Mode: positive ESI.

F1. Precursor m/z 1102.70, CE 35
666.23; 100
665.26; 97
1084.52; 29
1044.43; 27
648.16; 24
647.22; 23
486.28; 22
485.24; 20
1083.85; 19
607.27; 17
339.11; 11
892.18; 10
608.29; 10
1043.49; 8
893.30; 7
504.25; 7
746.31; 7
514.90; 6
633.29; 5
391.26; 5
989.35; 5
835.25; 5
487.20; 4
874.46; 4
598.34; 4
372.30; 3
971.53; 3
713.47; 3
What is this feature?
Best ion formula, uncertain: C56H100N3O18+. This spectrum alone may not be enough to confirm it. (p = 0.59). Eluted at 56 s.

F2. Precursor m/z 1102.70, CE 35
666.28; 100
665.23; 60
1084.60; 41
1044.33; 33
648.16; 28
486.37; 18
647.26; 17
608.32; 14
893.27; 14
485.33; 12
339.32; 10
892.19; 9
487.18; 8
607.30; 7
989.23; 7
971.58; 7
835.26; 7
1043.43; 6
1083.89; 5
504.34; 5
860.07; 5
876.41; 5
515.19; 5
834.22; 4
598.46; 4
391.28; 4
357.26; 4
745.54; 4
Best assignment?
Best ion formula, uncertain: C56H100N3O18+. This spectrum alone may not be enough to confirm it. (p = 0.59). Eluted at 301 s.

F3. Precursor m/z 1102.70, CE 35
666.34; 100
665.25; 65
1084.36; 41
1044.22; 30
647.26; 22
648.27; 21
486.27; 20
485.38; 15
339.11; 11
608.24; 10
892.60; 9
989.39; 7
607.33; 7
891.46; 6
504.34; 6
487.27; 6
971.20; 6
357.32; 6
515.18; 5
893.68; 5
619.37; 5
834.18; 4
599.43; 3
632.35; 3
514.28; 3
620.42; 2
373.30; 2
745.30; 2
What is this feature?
[M+H]+ of C60H92N8O11; a weak lead is Aureobasidin A, CCC(C)C1NC(=O)C2CCCN2C(=O)C(Cc2ccccc2)N(C)C(=O)C(Cc2ccccc2)NC(=O)C(C(C)C)N(C)C(=O)C(C(C)CC)OC(=O)C(C(C)(C)O)N(C)C(=O)C(CC(C)C)NC(=O)C(C(C)C)N(C)C1=O or something close to it. The selected precursor is its M+1 isotope peak. (p = 0.52). Eluted at 324 s.

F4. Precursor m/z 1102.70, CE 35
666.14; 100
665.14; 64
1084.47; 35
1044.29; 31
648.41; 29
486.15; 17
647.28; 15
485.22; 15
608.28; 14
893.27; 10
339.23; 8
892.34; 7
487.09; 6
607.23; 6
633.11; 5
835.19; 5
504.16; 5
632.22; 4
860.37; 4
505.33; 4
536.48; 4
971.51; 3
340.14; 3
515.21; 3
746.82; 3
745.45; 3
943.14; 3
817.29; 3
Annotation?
Best ion formula, uncertain: C60H93N8O11+. The selected precursor is its M+1 isotope peak. Eluted at 327 s.

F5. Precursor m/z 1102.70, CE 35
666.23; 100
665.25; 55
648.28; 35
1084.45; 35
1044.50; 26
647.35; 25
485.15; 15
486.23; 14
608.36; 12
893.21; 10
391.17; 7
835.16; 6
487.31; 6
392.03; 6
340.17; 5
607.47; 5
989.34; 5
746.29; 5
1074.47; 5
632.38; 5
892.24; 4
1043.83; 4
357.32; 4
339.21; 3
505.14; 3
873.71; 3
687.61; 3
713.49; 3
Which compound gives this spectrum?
[M+H]+ of C60H92N8O11; a weak lead is Aureobasidin A, CCC(C)C1NC(=O)C2CCCN2C(=O)C(Cc2ccccc2)N(C)C(=O)C(Cc2ccccc2)NC(=O)C(C(C)C)N(C)C(=O)C(C(C)CC)OC(=O)C(C(C)(C)O)N(C)C(=O)C(CC(C)C)NC(=O)C(C(C)C)N(C)C1=O or something close to it. The selected precursor is its M+1 isotope peak. (p = 0.52). Eluted at 331 s.

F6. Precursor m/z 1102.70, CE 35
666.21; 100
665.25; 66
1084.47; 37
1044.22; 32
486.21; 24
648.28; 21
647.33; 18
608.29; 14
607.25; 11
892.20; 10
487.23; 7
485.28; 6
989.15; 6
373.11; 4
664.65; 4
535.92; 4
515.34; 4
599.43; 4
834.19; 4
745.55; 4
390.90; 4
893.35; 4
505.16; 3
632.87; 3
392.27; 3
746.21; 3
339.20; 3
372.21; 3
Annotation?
[M+H]+ of C60H92N8O11; a weak lead is Aureobasidin A, CCC(C)C1NC(=O)C2CCCN2C(=O)C(Cc2ccccc2)N(C)C(=O)C(Cc2ccccc2)NC(=O)C(C(C)C)N(C)C(=O)C(C(C)CC)OC(=O)C(C(C)(C)O)N(C)C(=O)C(CC(C)C)NC(=O)C(C(C)C)N(C)C1=O or something close to it. The selected precursor is its M+1 isotope peak. (p = 0.52). Eluted at 334 s.

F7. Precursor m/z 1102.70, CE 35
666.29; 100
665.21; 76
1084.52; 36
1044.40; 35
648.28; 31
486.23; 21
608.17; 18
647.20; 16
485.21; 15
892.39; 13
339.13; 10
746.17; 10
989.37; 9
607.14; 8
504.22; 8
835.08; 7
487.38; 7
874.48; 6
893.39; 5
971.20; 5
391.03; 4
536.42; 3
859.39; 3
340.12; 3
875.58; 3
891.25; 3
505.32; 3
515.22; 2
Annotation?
[M+H]+ of C60H92N8O11; a weak lead is Aureobasidin A, CCC(C)C1NC(=O)C2CCCN2C(=O)C(Cc2ccccc2)N(C)C(=O)C(Cc2ccccc2)NC(=O)C(C(C)C)N(C)C(=O)C(C(C)CC)OC(=O)C(C(C)(C)O)N(C)C(=O)C(CC(C)C)NC(=O)C(C(C)C)N(C)C1=O or something close to it. The selected precursor is its M+1 isotope peak. (p = 0.52). Eluted at 336 s.

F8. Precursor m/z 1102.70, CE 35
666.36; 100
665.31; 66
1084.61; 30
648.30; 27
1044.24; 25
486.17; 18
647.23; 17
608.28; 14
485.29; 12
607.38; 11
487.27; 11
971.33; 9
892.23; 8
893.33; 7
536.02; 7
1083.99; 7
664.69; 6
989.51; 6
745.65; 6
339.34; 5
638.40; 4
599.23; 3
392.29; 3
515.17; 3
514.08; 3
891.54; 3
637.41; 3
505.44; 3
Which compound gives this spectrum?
[M+H]+ of C60H92N8O11; a weak lead is Aureobasidin A, CCC(C)C1NC(=O)C2CCCN2C(=O)C(Cc2ccccc2)N(C)C(=O)C(Cc2ccccc2)NC(=O)C(C(C)C)N(C)C(=O)C(C(C)CC)OC(=O)C(C(C)(C)O)N(C)C(=O)C(CC(C)C)NC(=O)C(C(C)C)N(C)C1=O or something close to it. The selected precursor is its M+1 isotope peak. (p = 0.52). Eluted at 339 s.

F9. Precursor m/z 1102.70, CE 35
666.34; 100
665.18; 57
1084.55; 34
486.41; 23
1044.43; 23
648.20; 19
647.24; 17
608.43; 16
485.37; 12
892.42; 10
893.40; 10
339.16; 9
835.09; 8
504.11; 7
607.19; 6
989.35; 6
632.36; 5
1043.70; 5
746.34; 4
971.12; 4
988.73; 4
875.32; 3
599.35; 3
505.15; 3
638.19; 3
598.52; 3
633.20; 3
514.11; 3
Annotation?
[M+H]+ of C60H92N8O11; a weak lead is Aureobasidin A, CCC(C)C1NC(=O)C2CCCN2C(=O)C(Cc2ccccc2)N(C)C(=O)C(Cc2ccccc2)NC(=O)C(C(C)C)N(C)C(=O)C(C(C)CC)OC(=O)C(C(C)(C)O)N(C)C(=O)C(CC(C)C)NC(=O)C(C(C)C)N(C)C1=O or something close to it. The selected precursor is its M+1 isotope peak. (p = 0.52). Eluted at 342 s.

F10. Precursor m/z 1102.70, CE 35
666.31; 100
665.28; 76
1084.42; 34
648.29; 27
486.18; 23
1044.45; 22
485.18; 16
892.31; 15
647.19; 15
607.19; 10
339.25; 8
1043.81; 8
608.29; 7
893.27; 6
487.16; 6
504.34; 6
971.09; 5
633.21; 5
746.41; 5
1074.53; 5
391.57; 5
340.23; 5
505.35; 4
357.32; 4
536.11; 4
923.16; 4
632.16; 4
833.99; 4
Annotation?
[M+H]+ of C60H92N8O11; a weak lead is Aureobasidin A, CCC(C)C1NC(=O)C2CCCN2C(=O)C(Cc2ccccc2)N(C)C(=O)C(Cc2ccccc2)NC(=O)C(C(C)C)N(C)C(=O)C(C(C)CC)OC(=O)C(C(C)(C)O)N(C)C(=O)C(CC(C)C)NC(=O)C(C(C)C)N(C)C1=O or something close to it. The selected precursor is its M+1 isotope peak. (p = 0.52). Eluted at 345 s.

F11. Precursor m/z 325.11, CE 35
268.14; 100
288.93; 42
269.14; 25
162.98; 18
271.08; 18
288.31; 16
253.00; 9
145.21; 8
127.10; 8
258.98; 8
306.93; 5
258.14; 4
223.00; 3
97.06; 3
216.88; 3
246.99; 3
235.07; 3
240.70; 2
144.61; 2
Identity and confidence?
Best ion formula, uncertain: C12H21O10+. This spectrum alone may not be enough to confirm it. Eluted at 375 s.

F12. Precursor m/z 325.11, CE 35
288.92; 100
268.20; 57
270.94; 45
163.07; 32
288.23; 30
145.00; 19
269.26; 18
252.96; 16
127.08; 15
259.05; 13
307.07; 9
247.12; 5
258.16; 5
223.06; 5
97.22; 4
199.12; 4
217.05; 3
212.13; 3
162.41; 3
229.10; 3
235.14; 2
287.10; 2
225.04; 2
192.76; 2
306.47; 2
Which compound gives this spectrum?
Best ion formula, uncertain: C12H21O10+. This spectrum alone may not be enough to confirm it. Eluted at 387 s.

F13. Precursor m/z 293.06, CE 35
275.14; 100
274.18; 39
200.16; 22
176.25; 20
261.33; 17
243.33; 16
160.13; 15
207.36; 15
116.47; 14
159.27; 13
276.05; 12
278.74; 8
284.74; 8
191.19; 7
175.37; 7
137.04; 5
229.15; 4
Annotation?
Best ion formula, uncertain: C12H14NaO7+. This spectrum alone may not be enough to confirm it. Eluted at 402 s.

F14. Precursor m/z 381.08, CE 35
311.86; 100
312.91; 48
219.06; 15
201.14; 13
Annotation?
Likely inorganic or metal-containing ion. This scan alone may not settle the call. (p = 0.78). Eluted at 403 s.

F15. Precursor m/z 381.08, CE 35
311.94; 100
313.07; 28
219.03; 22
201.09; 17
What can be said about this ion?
Likely inorganic or metal-containing ion. This scan alone may not settle the call. (p = 0.78). Eluted at 404 s.

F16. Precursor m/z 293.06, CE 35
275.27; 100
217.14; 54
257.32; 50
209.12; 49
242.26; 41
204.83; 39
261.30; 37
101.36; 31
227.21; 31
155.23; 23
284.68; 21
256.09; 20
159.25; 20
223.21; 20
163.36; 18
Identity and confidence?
Best ion formula, uncertain: C12H14NaO7+. This spectrum alone may not be enough to confirm it. Eluted at 405 s.

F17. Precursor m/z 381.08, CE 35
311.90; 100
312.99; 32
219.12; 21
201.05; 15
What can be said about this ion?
Likely inorganic or metal-containing ion. This scan alone may not settle the call. (p = 0.78). Eluted at 407 s.

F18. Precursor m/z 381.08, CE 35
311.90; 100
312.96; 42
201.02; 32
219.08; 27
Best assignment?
Likely inorganic or metal-containing ion. This scan alone may not settle the call. (p = 0.78). Eluted at 412 s.

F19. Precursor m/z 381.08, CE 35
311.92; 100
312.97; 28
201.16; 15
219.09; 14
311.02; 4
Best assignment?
Likely inorganic or metal-containing ion. This scan alone may not settle the call. (p = 0.78). Eluted at 414 s.

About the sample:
Source given for the study: Spinacia oleracea
Acquired on: LTQ-FT (Thermo Fisher Scientific)
Sample metadata: tissue: leaf; organism: Spinacia oleracea; cultivar: Kurohaminstarland; treatment: UV cut film
